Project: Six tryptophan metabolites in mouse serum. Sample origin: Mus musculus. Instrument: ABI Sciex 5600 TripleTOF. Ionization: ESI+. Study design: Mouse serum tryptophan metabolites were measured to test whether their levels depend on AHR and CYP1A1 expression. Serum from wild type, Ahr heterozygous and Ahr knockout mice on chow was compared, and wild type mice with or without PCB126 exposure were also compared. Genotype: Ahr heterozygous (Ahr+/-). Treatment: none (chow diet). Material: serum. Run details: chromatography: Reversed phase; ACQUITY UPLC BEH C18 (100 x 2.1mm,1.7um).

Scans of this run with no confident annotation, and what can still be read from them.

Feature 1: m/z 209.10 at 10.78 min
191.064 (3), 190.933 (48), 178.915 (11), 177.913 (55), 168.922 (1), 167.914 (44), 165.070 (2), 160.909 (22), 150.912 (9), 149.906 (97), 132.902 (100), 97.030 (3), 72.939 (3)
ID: Reads as inorganic or metal-containing ion. Confidence 0.80.

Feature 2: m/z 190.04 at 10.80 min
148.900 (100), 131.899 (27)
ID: Reads as inorganic or metal-containing ion. A better scan would help confirm this. Confidence 0.78.

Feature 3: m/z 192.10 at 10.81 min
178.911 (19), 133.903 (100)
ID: Reads as inorganic or metal-containing ion. A better scan would help confirm this. Confidence 0.78.

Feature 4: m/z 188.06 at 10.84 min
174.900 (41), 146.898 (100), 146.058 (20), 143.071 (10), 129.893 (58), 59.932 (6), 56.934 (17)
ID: Reads as inorganic or metal-containing ion. A better scan would help confirm this. Confidence 0.78.

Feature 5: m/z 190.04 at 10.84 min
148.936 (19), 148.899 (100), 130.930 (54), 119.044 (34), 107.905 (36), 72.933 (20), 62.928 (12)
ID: Reads as inorganic or metal-containing ion. Confidence 0.80.

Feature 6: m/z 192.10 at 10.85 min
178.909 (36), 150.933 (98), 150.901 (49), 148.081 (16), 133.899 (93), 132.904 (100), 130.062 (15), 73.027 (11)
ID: Reads as inorganic or metal-containing ion. A better scan would help confirm this. Confidence 0.78.

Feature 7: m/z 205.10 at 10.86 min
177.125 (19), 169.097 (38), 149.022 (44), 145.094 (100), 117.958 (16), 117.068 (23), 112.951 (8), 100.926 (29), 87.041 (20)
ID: Reads as inorganic or metal-containing ion. A better scan would help confirm this. Confidence 0.78.

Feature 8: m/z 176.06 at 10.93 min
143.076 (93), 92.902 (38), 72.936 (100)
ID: Reads as inorganic or metal-containing ion. A better scan would help confirm this. Confidence 0.78.

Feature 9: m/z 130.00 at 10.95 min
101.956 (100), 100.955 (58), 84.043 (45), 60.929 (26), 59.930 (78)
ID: Reads as inorganic or metal-containing ion. Confidence 0.80.

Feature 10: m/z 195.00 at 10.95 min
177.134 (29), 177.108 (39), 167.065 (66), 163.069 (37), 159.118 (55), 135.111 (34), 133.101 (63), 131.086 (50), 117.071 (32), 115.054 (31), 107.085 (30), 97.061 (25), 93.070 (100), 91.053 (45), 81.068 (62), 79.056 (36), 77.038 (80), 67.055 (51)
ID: No formula scored well. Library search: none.

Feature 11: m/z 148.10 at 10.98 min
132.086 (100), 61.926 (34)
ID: Reads as inorganic or metal-containing ion. A better scan would help confirm this. Confidence 0.78.

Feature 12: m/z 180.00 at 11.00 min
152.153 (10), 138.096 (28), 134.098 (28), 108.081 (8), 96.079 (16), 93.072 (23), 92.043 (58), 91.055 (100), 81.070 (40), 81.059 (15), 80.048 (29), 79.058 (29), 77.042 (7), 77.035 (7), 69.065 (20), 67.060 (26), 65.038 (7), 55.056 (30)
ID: Reads as inorganic or metal-containing ion. A better scan would help confirm this. Confidence 0.78.

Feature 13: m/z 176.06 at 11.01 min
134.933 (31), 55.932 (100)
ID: Reads as inorganic or metal-containing ion. A better scan would help confirm this. Confidence 0.78.

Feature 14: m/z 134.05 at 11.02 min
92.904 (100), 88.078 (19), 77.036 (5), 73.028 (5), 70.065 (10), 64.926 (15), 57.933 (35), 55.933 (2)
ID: Reads as inorganic or metal-containing ion. Confidence 0.80.

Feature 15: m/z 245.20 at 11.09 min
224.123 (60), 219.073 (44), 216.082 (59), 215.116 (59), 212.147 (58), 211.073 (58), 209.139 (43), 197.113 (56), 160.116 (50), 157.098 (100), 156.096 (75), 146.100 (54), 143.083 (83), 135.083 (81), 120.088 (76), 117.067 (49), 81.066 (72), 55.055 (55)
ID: Reads as inorganic or metal-containing ion. A better scan would help confirm this. Confidence 0.78.

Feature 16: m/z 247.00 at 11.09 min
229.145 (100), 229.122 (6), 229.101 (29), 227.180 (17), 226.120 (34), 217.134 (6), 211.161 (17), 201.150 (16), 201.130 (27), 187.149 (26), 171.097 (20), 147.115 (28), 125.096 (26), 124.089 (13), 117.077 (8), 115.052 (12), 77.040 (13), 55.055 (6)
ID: Reads as inorganic or metal-containing ion. A better scan would help confirm this. Confidence 0.78.

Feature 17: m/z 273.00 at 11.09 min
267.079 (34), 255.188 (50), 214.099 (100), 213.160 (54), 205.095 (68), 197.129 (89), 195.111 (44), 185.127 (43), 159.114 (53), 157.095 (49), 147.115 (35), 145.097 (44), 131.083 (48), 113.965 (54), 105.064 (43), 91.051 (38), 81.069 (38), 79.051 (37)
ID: No formula scored well. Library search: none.

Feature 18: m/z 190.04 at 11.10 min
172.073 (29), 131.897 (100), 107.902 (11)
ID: Reads as inorganic or metal-containing ion. A better scan would help confirm this. Confidence 0.78.

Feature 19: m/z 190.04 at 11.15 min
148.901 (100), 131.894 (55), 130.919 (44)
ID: Reads as inorganic or metal-containing ion. A better scan would help confirm this. Confidence 0.78.

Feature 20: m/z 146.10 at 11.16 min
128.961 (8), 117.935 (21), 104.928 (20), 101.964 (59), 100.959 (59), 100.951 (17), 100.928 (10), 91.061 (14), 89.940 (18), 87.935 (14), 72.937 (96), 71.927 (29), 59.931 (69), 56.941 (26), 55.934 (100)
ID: Reads as inorganic or metal-containing ion. Confidence 0.80.

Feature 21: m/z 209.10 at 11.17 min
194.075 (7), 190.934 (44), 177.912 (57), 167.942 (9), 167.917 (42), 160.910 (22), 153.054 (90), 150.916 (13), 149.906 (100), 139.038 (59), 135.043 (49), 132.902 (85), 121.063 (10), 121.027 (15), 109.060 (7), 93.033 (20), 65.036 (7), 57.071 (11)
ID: Reads as inorganic or metal-containing ion. A better scan would help confirm this. Confidence 0.78.

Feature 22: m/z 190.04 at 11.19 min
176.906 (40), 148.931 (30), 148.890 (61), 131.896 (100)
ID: Reads as inorganic or metal-containing ion. A better scan would help confirm this. Confidence 0.78.

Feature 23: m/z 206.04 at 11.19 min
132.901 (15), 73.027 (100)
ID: Reads as inorganic or metal-containing ion. A better scan would help confirm this. Confidence 0.78.

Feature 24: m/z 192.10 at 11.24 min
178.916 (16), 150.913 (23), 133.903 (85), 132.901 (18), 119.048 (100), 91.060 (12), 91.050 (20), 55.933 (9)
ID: Reads as inorganic or metal-containing ion. A better scan would help confirm this. Confidence 0.78.

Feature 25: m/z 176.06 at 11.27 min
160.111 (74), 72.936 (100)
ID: Reads as inorganic or metal-containing ion. A better scan would help confirm this. Confidence 0.78.
